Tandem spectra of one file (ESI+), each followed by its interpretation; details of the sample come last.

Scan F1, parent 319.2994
strong (>30%): 319.2993 [precursor] 301.2887 135.1168 [C10H15+] 121.1015 [C9H13+] 109.1015 [C8H13+] 95.0860 [C7H11+] 81.0705 [C6H9+] 67.0549 [C5H7+]
medium (5-30%): 235.2417 221.2263 [C16H29+ (C6H10O lost)] 189.1641 [C14H21+] 177.1640 [C13H21+] 175.1483 [C13H19+] 163.1483 [C12H19+] 161.1325 [C12H17+] 151.1481 [C11H19+] 149.1324 [C11H17+] 147.1170 [C11H15+] 137.1326 [C10H17+] 133.1013 [C10H13+] 123.1172 [C9H15+] 119.0859 [C9H11+] 111.1174 [C8H15+] 107.0858 [C8H11+] 98.9846 97.1016 [C7H13+] 93.0704 [C7H9+] 89.0602 85.1017 [C6H13+] 83.0861 [C6H11+] 82.9455 80.9484 71.0861 [C5H11+] 69.0706 [C5H9+] 57.0707 [C4H9+]
weak (<5%): 205.1955 [C15H25+]
ID: Likely formula C22H40O2 ([M+H-H2O]+, ion C22H39O+). Likely class: Fatty Acyls. Estimated probability 0.82. RT 1077 s.

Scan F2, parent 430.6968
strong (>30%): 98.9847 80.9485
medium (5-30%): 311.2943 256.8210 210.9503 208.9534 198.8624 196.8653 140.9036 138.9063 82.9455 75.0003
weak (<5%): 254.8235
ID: Reads as inorganic or metal-containing ion. Estimated probability 0.80. RT 1060 s.

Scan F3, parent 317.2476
strong (>30%): 317.2472 [precursor] 80.9485
medium (5-30%): 285.2213 [C20H29O+ (CH4O lost)] 267.2106 [C20H27+ (CH6O2 lost)] 257.1901 [C18H25O+ (C3H8O lost)] 243.2108 [C18H27+ (C3H6O2 lost)] 221.1536 [C14H21O2+ (C7H12 lost)] 201.1638 [C15H21+] 201.1278 [C14H17O+] 197.1328 189.1641 [C14H21+] 183.1171 175.1481 [C13H19+] 175.1120 [C12H15O+] 173.1328 [C13H17+] 161.1324 [C12H17+] 161.0960 [C11H13O+] 159.1168 [C12H15+] 149.1324 [C11H17+] 149.0960 [C10H13O+] 147.1168 [C11H15+] 145.1012 [C11H13+] 135.1167 [C10H15+] 133.1013 [C10H13+] 123.1169 [C9H15+] 121.1014 [C9H13+] 119.0857 [C9H11+] 109.1016 [C8H13+] 107.0859 [C8H11+] 105.0703 [C8H9+] 95.0861 [C7H11+] 93.0704 [C7H9+] 91.0547 [C7H7+] 82.9455 81.0705 [C6H9+] 67.0549 [C5H7+]
ID: The ion is C21H33O2+. Estimated probability 1.00. RT 1037 s.

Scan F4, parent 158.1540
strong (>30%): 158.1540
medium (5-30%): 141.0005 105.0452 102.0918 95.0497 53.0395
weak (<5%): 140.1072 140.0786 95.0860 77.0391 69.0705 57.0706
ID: Likely formula C9H19NO ([M+H]+, ion C9H20NO+). RT 1064 s.

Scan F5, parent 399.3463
strong (>30%): 353.3199 296.2946 129.0549 [C6H9O3+] 109.1015 [C8H13+] 95.0860 [C7H11+] 85.1017 [C6H13+] 71.0863 [C5H11+] 57.0707 [C4H9+]
medium (5-30%): 381.3145 363.3035 287.2003 245.1532 241.1952 205.1950 [C15H25+] 201.1642 [C15H21+] 199.1484 [C15H19+] 193.1950 [C14H25+] 193.1224 [C12H17O2+] 191.1067 163.1482 [C12H19+] 161.1324 [C12H17+] 159.1172 [C12H15+] 149.1325 [C11H17+] 147.1168 [C11H15+] 147.0652 [C6H11O4+] 145.1014 [C11H13+] 135.1168 [C10H15+] 133.1011 [C10H13+] 123.1170 [C9H15+] 111.0444 [C6H7O2+] 107.0859 [C8H11+] 101.0601 [C5H9O2+] 97.1015 [C7H13+] 83.0860 [C6H11+] 81.0705 [C6H9+] 55.0550 [C4H7+]
ID: Likely formula C24H46O4 ([M+H]+, ion C24H47O4+). A better scan would help confirm this. Estimated probability 0.81. RT 1034 s.
Ranked candidates for C24H46O4 [M+H]+: 2,2-bis(hydroxymethyl)butyl (Z)-octadec-9-enoate, CCCCCCCCC=CCCCCCCCC(=O)OCC(CC)(CO)CO (0.18); none of these (0.82)

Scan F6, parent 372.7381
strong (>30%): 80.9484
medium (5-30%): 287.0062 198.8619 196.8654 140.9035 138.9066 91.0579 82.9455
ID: Reads as inorganic or metal-containing ion. Estimated probability 0.80. RT 1053 s.

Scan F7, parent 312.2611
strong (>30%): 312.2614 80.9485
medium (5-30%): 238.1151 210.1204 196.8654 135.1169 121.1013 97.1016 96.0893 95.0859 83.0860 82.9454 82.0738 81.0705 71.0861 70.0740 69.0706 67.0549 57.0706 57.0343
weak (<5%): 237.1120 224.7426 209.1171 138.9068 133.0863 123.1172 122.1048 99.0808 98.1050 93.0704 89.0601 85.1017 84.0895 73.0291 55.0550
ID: The ion is C19H35O3+. What was isolated is the M+1 isotope of that ion. RT 1047 s.

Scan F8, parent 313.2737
strong (>30%): 313.2739 [precursor] 95.0861 [C7H11+] 91.0548 [C7H7+] 85.1017 [C6H13+] 80.9484 71.0862 [C5H11+] 57.0707 [C4H9+]
medium (5-30%): 257.2475 [C16H33O2+ (C3H4O lost)] 165.1640 [C12H21+] 149.0234 123.1169 [C9H15+] 121.1015 [C9H13+] 111.0445 [C6H7O2+] 109.1015 [C8H13+] 97.1018 [C7H13+] 89.0602 83.0861 [C6H11+] 81.0705 [C6H9+] 69.0705 [C5H9+] 67.8810 67.0549 [C5H7+] 57.0343 [C3H5O+] 55.0551 [C4H7+]
weak (<5%): 277.2164 217.1955 [C16H25+ (C3H12O3 lost)] 187.1484 162.2057 138.9065 107.0862 99.1174 82.9453 76.0425 73.0655 67.8826 64.0499 59.9063
ID: The ion is C19H37O3+. Estimated probability 1.00. RT 1050 s.

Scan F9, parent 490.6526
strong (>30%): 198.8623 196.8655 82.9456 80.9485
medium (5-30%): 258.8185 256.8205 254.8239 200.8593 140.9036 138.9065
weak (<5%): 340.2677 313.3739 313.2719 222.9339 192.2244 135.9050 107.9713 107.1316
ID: Reads as inorganic or metal-containing ion. Estimated probability 0.80. RT 1050 s.

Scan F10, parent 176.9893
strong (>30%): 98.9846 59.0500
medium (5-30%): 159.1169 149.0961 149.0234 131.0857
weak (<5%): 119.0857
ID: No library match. No confident formula. RT 1073 s.

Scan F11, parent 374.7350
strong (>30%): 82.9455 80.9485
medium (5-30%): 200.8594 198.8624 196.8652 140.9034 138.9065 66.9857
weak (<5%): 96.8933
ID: Reads as inorganic or metal-containing ion. Estimated probability 0.80. RT 1063 s.

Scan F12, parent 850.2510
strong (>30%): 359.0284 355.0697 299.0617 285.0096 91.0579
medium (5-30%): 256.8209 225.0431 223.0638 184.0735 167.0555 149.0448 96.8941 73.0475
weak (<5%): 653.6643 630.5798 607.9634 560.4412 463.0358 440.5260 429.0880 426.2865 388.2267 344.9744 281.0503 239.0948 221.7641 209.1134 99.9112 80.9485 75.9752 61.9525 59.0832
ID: Reads as siloxane background ion. Estimated probability 0.95. RT 1044 s.

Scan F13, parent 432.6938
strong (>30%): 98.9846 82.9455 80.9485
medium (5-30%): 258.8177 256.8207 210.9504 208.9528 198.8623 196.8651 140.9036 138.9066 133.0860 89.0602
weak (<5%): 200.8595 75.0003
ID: Reads as inorganic or metal-containing ion. Estimated probability 0.80. RT 1059 s.

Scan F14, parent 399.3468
strong (>30%): 353.3202 296.2948 147.0650 [C6H11O4+] 129.0548 [C6H9O3+] 111.0445 [C6H7O2+] 101.0601 [C5H9O2+] 85.1018 [C6H13+] 71.0862 [C5H11+] 57.0707 [C4H9+]
medium (5-30%): 381.3149 213.1643 [C16H21+] 213.0551 205.1951 [C15H25+] 191.1068 175.1486 [C13H19+] 161.1326 [C12H17+] 159.1172 [C12H15+] 149.1326 [C11H17+] 147.1171 [C11H15+] 145.1013 [C11H13+] 123.1173 [C9H15+] 121.1016 [C9H13+] 111.1171 [C8H15+] 109.1016 [C8H13+] 97.1017 [C7H13+] 95.0860 [C7H11+] 83.0862 [C6H11+] 81.0705 [C6H9+] 69.0706 [C5H9+] 67.9033 67.0551 [C5H7+]
weak (<5%): 363.3055 274.1549 199.1480 [C15H19+] 193.2445 113.1090
ID: Likely formula C24H46O4 ([M+H]+, ion C24H47O4+). Likely class: Fatty Acyls. Estimated probability 0.93. RT 1070 s.
Ranked candidates for C24H46O4 [M+H]+: bis(7-methyloctyl) hexanedioate, CC(C)CCCCCCOC(=O)CCCCC(=O)OCCCCCCC(C)C (0.16); dinonyl hexanedioate, CCCCCCCCCOC(=O)CCCCC(=O)OCCCCCCCCC (0.03); none of these (0.81)

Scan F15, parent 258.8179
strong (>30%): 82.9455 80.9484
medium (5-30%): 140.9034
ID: Reads as inorganic or metal-containing ion. Estimated probability 0.80. RT 1050 s.

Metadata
Study organism: Bathymodiolus antarcticus|1684310
Acquired on: Q Exactive
Study design: Spatial metabolomics of deep-sea mussel gill tissue hosting intracellular symbiotic bacteria. The UPLC-MS/MS assay profiles gill filament extracts from several Bathymodiolus and related mussel species, alongside blanks.
Preparation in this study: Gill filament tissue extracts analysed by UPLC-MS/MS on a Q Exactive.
Material: gill filament
Title: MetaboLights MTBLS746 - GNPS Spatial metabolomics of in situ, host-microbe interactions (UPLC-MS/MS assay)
